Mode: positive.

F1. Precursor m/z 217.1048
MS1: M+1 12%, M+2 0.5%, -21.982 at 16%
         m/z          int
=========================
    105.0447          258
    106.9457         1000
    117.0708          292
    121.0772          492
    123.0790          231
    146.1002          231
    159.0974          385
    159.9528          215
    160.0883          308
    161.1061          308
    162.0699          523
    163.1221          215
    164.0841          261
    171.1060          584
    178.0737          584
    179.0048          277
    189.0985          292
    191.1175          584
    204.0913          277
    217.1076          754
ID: By mass alone: 117.0708 C9H9+, 105.0447 C6H5N2+. Elutes at 46 s. Collision energy 15.

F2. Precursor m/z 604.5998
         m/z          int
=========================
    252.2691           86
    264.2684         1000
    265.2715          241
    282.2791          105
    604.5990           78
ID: Likely the lipid Cer 40:1;O2 (C40H79NO3, [M+H-H2O]+). (p = 0.75) The spectrum may be mixed. Elutes at 77 s. Collision energy 15.
Peak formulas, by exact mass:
m/z 252.2691 C17H34N+
m/z 264.2684 C18H34N+
m/z 282.2791 C18H36NO+
m/z 604.5990 C40H78NO2+ precursor

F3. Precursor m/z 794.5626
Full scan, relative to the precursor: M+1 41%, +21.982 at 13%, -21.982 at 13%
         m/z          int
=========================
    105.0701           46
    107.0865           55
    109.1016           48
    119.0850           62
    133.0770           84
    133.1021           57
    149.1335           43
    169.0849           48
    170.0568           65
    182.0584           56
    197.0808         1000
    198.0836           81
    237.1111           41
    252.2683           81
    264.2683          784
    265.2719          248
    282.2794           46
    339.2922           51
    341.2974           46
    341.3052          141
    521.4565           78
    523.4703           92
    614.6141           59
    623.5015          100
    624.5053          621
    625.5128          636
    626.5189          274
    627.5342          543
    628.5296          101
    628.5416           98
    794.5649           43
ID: By mass alone: 133.1021 C10H13+, 107.0865 C8H11+. Elutes at 91 s. Collision energy 15.

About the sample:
MS platform: Waters SYNAPT G2-S
